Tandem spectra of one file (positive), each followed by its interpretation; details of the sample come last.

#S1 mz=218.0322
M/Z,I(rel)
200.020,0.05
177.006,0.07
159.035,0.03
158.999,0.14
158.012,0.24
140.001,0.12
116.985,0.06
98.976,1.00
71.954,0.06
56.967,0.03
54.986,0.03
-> Probably not a sample metabolite as such: calcium adduct ion, CaC6H12NO5+. Observed at 1.5 min.

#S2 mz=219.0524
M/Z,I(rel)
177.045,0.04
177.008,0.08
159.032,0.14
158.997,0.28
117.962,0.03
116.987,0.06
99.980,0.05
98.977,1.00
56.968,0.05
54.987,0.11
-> Likely metal adduct ion. Observed at 1.5 min.

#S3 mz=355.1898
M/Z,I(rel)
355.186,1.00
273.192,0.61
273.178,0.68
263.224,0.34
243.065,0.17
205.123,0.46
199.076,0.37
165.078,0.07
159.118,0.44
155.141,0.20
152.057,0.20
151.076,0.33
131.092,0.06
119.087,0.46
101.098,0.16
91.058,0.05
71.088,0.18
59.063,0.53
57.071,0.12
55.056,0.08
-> Ion formula probably C22H27O4+. Another ion of the same compound would help confirm this. Observed at 1.6 min.

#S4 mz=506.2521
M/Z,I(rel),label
506.248,0.05,C30H36NO6+ precursor
489.226,1.00,C30H33O6+ (NH3 lost)
447.172,0.11,
383.151,0.08,C22H23O6+ (C8H13N lost)
369.169,0.19,C22H25O5+ (C8H11NO lost)
249.112,0.19,C14H17O4+
119.050,0.04,C8H7O+
105.072,0.28,
-> Ion formula probably C30H36NO6+. Observed at 1.6 min.

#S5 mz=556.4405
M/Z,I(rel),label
556.442,1.00,C28H62NO9+ precursor
539.414,0.09,C28H59O9+ (NH3 lost)
371.228,0.51,C16H35O9+ (C12H27N lost)
327.202,0.02,C14H31O8+
283.176,0.02,
221.138,0.02,C10H21O5+
177.112,0.08,C8H17O4+
133.086,0.13,C6H13O3+
89.061,0.06,C4H9O2+
-> Likely Octaethylene glycol monododecyl ether, CCCCCCCCCCCCOCCOCCOCCOCCOCCOCCOCCOCCO or a close isomer (C28H58O9, [M+NH4]+). Likely class: Organooxygen compounds. Observed at 1.6 min.
Structure candidates for C28H58O9 [M+NH4]+, most likely first: Octaethylene glycol monododecyl ether, CCCCCCCCCCCCOCCOCCOCCOCCOCCOCCOCCOCCO, p=71%; not listed, p=29%

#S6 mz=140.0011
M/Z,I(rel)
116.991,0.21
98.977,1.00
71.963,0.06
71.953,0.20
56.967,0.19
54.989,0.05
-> Likely inorganic or metal-containing ion. Observed at 1.6 min.

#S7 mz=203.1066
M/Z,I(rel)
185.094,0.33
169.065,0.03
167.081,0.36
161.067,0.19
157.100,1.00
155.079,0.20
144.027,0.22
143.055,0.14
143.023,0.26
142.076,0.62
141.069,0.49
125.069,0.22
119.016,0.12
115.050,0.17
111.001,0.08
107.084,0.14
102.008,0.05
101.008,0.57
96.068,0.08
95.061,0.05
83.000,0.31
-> Ion formula probably C13H15O2+. Observed at 1.6 min.

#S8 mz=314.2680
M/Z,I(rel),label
314.264,0.11,
297.244,1.00,C18H33O3+ (NH3 lost)
297.199,0.10,
279.232,0.38,C18H31O2+ (H2O + NH3 lost)
279.199,0.03,
261.215,0.06,
251.234,0.31,
233.225,0.04,C17H29+ (CH7NO3 lost)
183.173,0.20,C12H23O+ (C6H13NO2 lost)
153.090,0.03,
150.037,0.05,
149.023,0.06,
143.075,0.04,
135.115,0.07,
123.116,0.04,C9H15+ (C9H21NO3 lost)
121.100,0.03,
109.100,0.04,
107.083,0.06,
85.100,0.03,
79.056,0.04,
59.061,0.06,
-> Ion C18H36NO3+, likely [M+NH4]+ of C18H32O3; structure open. Observed at 1.6 min.

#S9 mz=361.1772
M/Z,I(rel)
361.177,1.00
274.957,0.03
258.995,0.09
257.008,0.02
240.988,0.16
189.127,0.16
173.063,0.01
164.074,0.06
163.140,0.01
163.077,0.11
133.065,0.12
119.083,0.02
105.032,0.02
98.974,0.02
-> Ion formula probably C22H26NaO3+. Observed at 1.6 min.

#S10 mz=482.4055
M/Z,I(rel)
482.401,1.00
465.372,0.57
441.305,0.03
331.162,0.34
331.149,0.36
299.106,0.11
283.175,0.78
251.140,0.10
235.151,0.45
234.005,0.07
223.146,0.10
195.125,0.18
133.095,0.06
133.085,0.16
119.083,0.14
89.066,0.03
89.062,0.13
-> Ion formula probably C25H56NO7+. This scan alone may not settle the call. Observed at 1.6 min.

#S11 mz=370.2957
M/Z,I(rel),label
353.276,0.08,
227.129,0.20,C12H19O4+ (C9H21N lost)
203.145,0.19,
203.108,0.11,C13H15O2+ (C8H25NO2 lost)
185.131,0.03,
157.102,1.00,C12H13+
142.077,0.27,
141.071,0.06,C11H9+
121.065,0.06,C8H9O+
119.085,0.04,C9H11+
-> Ion formula probably C21H40NO4+. Observed at 1.6 min.
Structure candidates for C21H36O4 [M+NH4]+, most likely first: 2-[2-[2-(4-nonylphenoxy)ethoxy]ethoxy]ethanol, CCCCCCCCCc1ccc(OCCOCCOCCO)cc1, p=21%; CCCCCCC(C)(C)c1ccc(OCCOCCOCCO)cc1, p=4%; not listed, p=75%

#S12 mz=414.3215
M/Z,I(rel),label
414.323,0.74,C23H44NO5+ precursor
397.298,1.00,C23H41O5+ (NH3 lost)
353.951,0.05,
353.938,0.04,
291.225,0.07,
280.138,0.06,
271.176,0.05,
271.152,0.87,C14H23O5+ (C9H21N lost)
249.064,0.03,
247.204,0.05,
209.118,0.04,C12H17O3+
177.113,0.08,
165.089,0.06,
145.098,0.10,
133.089,0.08,
121.067,0.17,
119.085,0.11,C9H11+
111.118,0.03,
102.130,0.07,
89.062,0.10,
88.115,0.10,
85.102,0.05,C6H13+
71.087,0.05,
-> Ion C23H44NO5+, likely [M+NH4]+ of C23H40O5; structure open. This scan alone may not settle the call. Observed at 1.6 min.
Structure candidates for C23H40O5 [M+NH4]+, most likely first: CCCCCCC(C)(C)c1ccc(OCCOCCOCCOCCO)cc1, p=37%; nonoxynol 4, CCCCCCCCCc1ccc(OCCOCCOCCOCCO)cc1, p=9%; not listed, p=54%

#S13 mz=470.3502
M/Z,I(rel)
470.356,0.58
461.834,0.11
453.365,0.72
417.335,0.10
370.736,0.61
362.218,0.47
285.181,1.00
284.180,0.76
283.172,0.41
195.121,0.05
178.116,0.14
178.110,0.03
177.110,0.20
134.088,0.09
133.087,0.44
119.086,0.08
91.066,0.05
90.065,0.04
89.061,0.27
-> By mass alone: 119.086 C9H11+, 89.061 C4H9O2+. Commonly read as 89.061 (polyethylene glycol unit), though other structures fit. Observed at 1.6 min.

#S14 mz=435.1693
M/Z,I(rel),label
435.169,1.00,C19H33O7P2+ precursor
379.105,0.15,C15H25O7P2+ (C4H8 lost)
374.941,0.02,
229.003,0.46,
183.042,0.25,
165.033,0.12,
147.018,0.04,
117.010,0.05,
82.988,0.01,
-> Ion C19H33O7P2+, likely [M+H]+ of C19H32O7P2; structure open. Observed at 1.7 min.
Structure candidates for C19H32O7P2 [M+H]+, most likely first: CC(C)(C)c1ccc(OP2OCC(CO)(COP(O)O)CO2)c(C(C)(C)C)c1 (in silico), p=18%; not listed, p=82%

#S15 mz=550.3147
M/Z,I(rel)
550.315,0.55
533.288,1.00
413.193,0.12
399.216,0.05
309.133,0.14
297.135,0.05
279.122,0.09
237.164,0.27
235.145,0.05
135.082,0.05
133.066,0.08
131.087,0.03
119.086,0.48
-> Formula candidates: C26H49NO9P+ 0.20. Mass differences fit NH3 to 533.288. By mass alone: 119.086 C9H11+. Observed at 1.7 min.

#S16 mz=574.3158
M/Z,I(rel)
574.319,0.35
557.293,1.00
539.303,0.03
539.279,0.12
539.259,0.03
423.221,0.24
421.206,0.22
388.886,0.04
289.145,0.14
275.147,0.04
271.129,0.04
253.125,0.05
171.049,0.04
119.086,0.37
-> Mass differences fit NH3 to 557.293, H2O + NH3 to 539.279. By mass alone: 119.086 C9H11+. Observed at 1.7 min.

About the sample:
Source: Homo sapiens
Sample metadata: clinical group: retinal detachment; material: vitreous body; method: positive mode
Title: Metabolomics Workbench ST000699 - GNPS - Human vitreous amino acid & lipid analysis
